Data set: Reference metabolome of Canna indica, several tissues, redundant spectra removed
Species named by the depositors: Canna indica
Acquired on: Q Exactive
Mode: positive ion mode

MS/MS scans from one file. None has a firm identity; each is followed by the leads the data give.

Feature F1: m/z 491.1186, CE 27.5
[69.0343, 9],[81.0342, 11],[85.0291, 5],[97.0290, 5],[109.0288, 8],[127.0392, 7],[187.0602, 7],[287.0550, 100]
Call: Composition C23H23O12+; not identified further.

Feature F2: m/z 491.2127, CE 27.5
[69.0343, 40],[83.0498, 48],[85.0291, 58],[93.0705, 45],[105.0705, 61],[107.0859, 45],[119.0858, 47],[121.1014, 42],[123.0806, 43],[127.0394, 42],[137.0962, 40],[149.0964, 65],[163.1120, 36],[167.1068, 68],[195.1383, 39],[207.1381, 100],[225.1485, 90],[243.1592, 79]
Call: Losses from the precursor: C12H20O10 to 167.1068. By mass alone: 163.1120 C11H15O+, 149.0964 C10H13O+, 137.0962 C9H13O+, 127.0394 C6H7O3+, 123.0806 C8H11O+, 121.1014 C9H13+, 119.0858 C9H11+, 107.0859 C8H11+, 105.0705 C8H9+, 93.0705 C7H9+, 85.0291 C4H5O2+, 83.0498 C5H7O+.

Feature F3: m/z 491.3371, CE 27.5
[55.0552, 8] C4H7+,[67.0551, 11] C5H7+,[79.0550, 9] C6H7+,[81.0706, 11] C6H9+,[91.0549, 7] C7H7+,[93.0706, 8] C7H9+,[95.0863, 6] C7H11+,[97.1018, 7] C7H13+,[107.0496, 7] C7H7O+,[107.0860, 6] C8H11+,[109.1015, 7] C8H13+,[137.0964, 12] C9H13O+,[149.0237, 13] C8H5O3+,[165.0912, 100] C10H13O2+,[193.0502, 9] C10H9O4+,[205.1226, 6] C13H17O2+,[227.1275, 8],[237.0758, 8] C12H13O5+
Call: Ion C29H47O6+, likely [M+H]+ of C29H46O6; structure open. Likely class: Prenol lipids. Estimated probability 0.76.
Candidates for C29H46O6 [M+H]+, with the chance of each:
Cc1c(C)c2c(c(C)c1O)CCC(C)(CCCC(C)CCCC(C)CCCC(C(=O)O)C(=O)O)O2 (in silico): 0.09
Cc1c(C)c2c(c(C)c1O)CCC(C)(CCCC(C)CCCC(CCCC(C)C(=O)O)C(=O)O)O2 (in silico): 0.04
Cc1c(C)c2c(c(C)c1O)CCC(C)(CCCC(CCCC(C)CCCC(C)C(=O)O)C(=O)O)O2 (in silico): 0.03
other: 0.84

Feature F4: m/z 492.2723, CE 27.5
[55.0552, 18] C4H7+,[57.0344, 28] C3H5O+,[67.0551, 47] C5H7+,[79.0550, 44] C6H7+,[81.0706, 52] C6H9+,[91.0549, 40] C7H7+,[93.0705, 43] C7H9+,[95.0861, 37] C7H11+,[105.0703, 24] C8H9+,[107.0860, 30] C8H11+,[109.1015, 15] C8H13+,[119.0858, 21] C9H11+,[121.1015, 20] C9H13+,[133.1014, 17] C10H13+,[135.1171, 16] C10H15+,[277.2158, 17],[333.2425, 60] C21H33O3+,[351.2530, 100]
Call: Ion formula probably C23H43NO8P+. Estimated probability 0.78.

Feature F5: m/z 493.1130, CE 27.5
[67.0550, 27] C5H7+,[79.0549, 25] C6H7+,[81.0706, 27] C6H9+,[91.0549, 26] C7H7+,[123.0443, 80] C7H7O2+,[147.0441, 30] C9H7O2+,[160.0520, 52] C10H8O2+•,[163.0390, 52] C9H7O3+,[191.0340, 69] C10H7O4+,[221.0598, 26] C15H9O2+,[255.0651, 36],[267.0651, 36],[268.0731, 100] C16H12O4+•,[295.0599, 34],[313.0708, 88] C17H13O6+,[319.0599, 30],[347.0550, 30],[429.0979, 30] C25H17O7+
Call: Tentatively O=C(O)C=Cc1ccc2c(c1)OC(c1cc(O)c(O)cc1C=CC(=O)O)C(c1ccc(O)c(O)c1)O2 or a related isomer (C26H20O10, [M+H]+). Estimated probability 0.50.
Candidates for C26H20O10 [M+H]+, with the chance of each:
O=C(O)C=Cc1ccc2c(c1)OC(c1cc(O)c(O)cc1C=CC(=O)O)C(c1ccc(O)c(O)c1)O2: 0.12
O=C(O)C=Cc1ccc2c(c1)OC(c1ccc(O)c(O)c1)C(c1cc(O)c(O)cc1C=CC(=O)O)O2: 0.07
other: 0.81

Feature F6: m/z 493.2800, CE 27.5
[55.0552, 25] C4H7+,[67.0551, 28] C5H7+,[79.0550, 34] C6H7+,[81.0343, 44] C5H5O+,[81.0707, 32] C6H9+,[83.0499, 17] C5H7O+,[83.0862, 19] C6H11+,[85.0292, 19] C4H5O2+,[91.0549, 30] C7H7+,[93.0705, 30] C7H9+,[95.0498, 20] C6H7O+,[95.0861, 15] C7H11+,[105.0704, 21] C8H9+,[119.0859, 16] C9H11+,[163.1120, 18] C11H15O+,[193.1227, 34] C12H17O2+,[211.1331, 48] C12H19O3+,[493.2801, 100] C27H41O8+ (precursor)
Call: Ion formula probably C27H41O8+. Estimated probability 0.81.

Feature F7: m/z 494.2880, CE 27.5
[55.0552, 18] C4H7+,[67.0551, 54] C5H7+,[69.0707, 18] C5H9+,[71.0863, 26] C5H11+,[79.0549, 26] C6H7+,[81.0706, 63] C6H9+,[91.0548, 20] C7H7+,[93.0705, 32] C7H9+,[95.0861, 49] C7H11+,[98.9847, 14] H4O4P+,[99.0810, 24] C6H11O+,[105.0703, 14] C8H9+,[107.0860, 20] C8H11+,[147.1169, 15] C11H15+,[279.2319, 21] C18H31O2+,[322.2746, 27] C20H36NO2+,[335.2580, 81],[353.2687, 100]
Call: Composition C23H45NO8P+; not identified further. Likely class: Glycerophospholipids. Estimated probability 0.99.

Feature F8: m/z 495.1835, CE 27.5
[79.0551, 3] C6H7+,[81.0343, 4] C5H5O+,[81.0706, 4] C6H9+,[85.0291, 6] C4H5O2+,[93.0704, 5] C7H9+,[95.0860, 4] C7H11+,[97.0290, 3] C5H5O2+,[103.0396, 4] C4H7O3+,[107.0857, 5] C8H11+,[109.0652, 4] C7H9O+,[127.0391, 5] C6H7O3+,[145.0495, 3] C6H9O4+,[151.0392, 7] C8H7O3+,[152.0423, 4],[287.2006, 5] C19H27O2+,[409.1843, 5] C19H30NaO8+,[451.1953, 21] C21H32NaO9+,[495.1835, 100] C22H32NaO11+ (precursor)
Call: Ion formula probably C22H32NaO11+. Estimated probability 0.61.

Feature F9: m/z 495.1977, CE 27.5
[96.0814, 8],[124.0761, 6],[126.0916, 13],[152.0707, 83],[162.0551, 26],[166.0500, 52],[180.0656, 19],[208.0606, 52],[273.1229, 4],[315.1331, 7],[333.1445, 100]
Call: By mass alone: 166.0500 C8H8NO3+, 152.0707 C8H10NO2+, 126.0916 C7H12NO+, 124.0761 C7H10NO+, 96.0814 C6H10N+.

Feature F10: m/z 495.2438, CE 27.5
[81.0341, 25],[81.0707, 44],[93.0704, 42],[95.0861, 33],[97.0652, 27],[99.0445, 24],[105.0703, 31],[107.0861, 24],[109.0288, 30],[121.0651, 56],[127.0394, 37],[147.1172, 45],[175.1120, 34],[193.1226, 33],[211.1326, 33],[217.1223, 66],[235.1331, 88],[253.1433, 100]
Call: By mass alone: 147.1172 C11H15+, 127.0394 C6H7O3+, 121.0651 C8H9O+, 109.0288 C6H5O2+, 107.0861 C8H11+, 105.0703 C8H9+, 99.0445 C5H7O2+, 97.0652 C6H9O+, 95.0861 C7H11+, 93.0704 C7H9+, 81.0707 C6H9+, 81.0341 C5H5O+.

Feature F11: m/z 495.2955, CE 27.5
[55.0551, 23] C4H7+,[67.0551, 39] C5H7+,[79.0549, 41] C6H7+,[81.0342, 81] C5H5O+,[81.0706, 39] C6H9+,[83.0862, 29] C6H11+,[85.0291, 40] C4H5O2+,[91.0548, 51] C7H7+,[93.0705, 29] C7H9+,[95.0497, 38] C6H7O+,[105.0703, 39] C8H9+,[119.0858, 28] C9H11+,[147.1169, 20] C11H15+,[157.1014, 20] C12H13+,[175.1119, 22] C12H15O+,[193.1225, 69] C12H17O2+,[211.1330, 95] C12H19O3+,[495.2979, 100] C27H43O8+ (precursor)
Call: Ion formula probably C27H43O8+. Estimated probability 0.83.

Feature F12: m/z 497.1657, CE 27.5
[65.0394, 4] C5H5+,[85.0291, 7] C4H5O2+,[140.0471, 4],[151.0391, 10] C8H7O3+,[181.0496, 100] C9H9O4+,[245.0823, 4] C14H13O4+,[453.2095, 4]
Call: Tentatively COc1cc(CO)ccc1OC1OC(COC(=O)c2cc(OC)c(O)c(OC)c2)C(O)C(O)C1O or a related isomer (C23H28O12, [M+H]+). Likely class: Tannins. Estimated probability 0.51.
Candidates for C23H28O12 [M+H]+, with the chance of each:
COc1cc(C(=O)OCC2OC(OCCc3ccc(O)c(O)c3)C(O)C(O)C2O)cc(OC)c1O: 0.07
COc1cc(CO)ccc1OC1OC(COC(=O)c2cc(OC)c(O)c(OC)c2)C(O)C(O)C1O: 0.03
other: 0.90

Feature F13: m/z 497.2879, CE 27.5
[55.0552, 19] C4H7+,[57.0345, 7] C3H5O+,[57.0708, 17] C4H9+,[67.0550, 4] C5H7+,[69.0707, 23] C5H9+,[71.0863, 6] C5H11+,[81.0707, 6] C6H9+,[83.0862, 19] C6H11+,[85.1018, 5] C6H13+,[95.0859, 5] C7H11+,[97.1018, 13] C7H13+,[98.9847, 10] H4O4P+,[155.0100, 5] C3H8O5P+,[325.2739, 100] C20H37O3+,[461.2667, 5] C23H42O7P+
Call: A weak lead: LPG 17:1, C23H45O9P, [M+H]+. Estimated probability 0.59.

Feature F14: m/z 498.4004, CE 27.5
[57.0708, 36] C4H9+,[71.0864, 26] C5H11+,[73.0657, 6] C4H9O+,[85.1019, 23] C6H13+,[89.0604, 100] C4H9O2+,[99.1176, 5] C7H15+,[117.0915, 4] C6H13O2+,[133.0862, 54] C6H13O3+,[155.1796, 4] C11H23+,[177.1124, 20] C8H17O4+,[199.2056, 4] C13H27O+,[221.1383, 5] C10H21O5+,[243.2321, 11] C15H31O2+,[287.2586, 9],[327.2019, 14] C14H31O8+,[481.3743, 26] C25H53O8+
Call: Tentatively CCCCCCCCCCCOCCOCCOCCOCCOCCOCCOCCO or a related isomer (C25H52O8, [M+NH4]+). Likely class: Organooxygen compounds. Estimated probability 0.53.
Candidates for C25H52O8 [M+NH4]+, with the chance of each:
CCCCCCCCCCCOCCOCCOCCOCCOCCOCCOCCO: 0.53
other: 0.47

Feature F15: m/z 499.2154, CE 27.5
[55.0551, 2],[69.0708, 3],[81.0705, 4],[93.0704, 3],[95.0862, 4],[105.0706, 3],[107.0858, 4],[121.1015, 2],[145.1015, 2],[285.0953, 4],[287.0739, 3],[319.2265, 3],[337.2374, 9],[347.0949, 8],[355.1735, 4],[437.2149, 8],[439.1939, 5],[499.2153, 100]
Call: By mass alone: 145.1015 C11H13+, 121.1015 C9H13+, 107.0858 C8H11+, 105.0706 C8H9+, 95.0862 C7H11+, 93.0704 C7H9+, 81.0705 C6H9+. Ranked ion formulas (unconfirmed): C28H35O6S+, score 0.24.
